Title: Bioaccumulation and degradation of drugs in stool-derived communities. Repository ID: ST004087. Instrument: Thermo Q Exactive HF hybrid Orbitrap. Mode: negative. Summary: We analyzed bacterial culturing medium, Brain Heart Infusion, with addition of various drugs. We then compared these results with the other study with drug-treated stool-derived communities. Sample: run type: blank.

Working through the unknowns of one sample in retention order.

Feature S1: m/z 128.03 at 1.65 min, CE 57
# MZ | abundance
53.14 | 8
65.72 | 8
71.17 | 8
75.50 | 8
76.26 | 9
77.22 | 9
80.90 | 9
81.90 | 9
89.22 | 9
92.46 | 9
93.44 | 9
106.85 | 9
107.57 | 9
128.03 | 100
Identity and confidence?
Ion formula probably C5H6NO3-. A better scan would help confirm this.

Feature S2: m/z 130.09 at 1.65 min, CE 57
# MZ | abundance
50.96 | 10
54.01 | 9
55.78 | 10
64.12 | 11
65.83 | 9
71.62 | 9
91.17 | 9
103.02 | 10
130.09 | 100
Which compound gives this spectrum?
Ion formula C6H12NO2-; adduct and structure open. A better scan would help confirm this.

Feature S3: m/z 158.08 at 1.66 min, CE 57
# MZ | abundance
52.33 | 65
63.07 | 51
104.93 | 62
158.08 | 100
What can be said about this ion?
Ion formula C7H12NO3-; adduct and structure open. This ion alone may not settle the call.
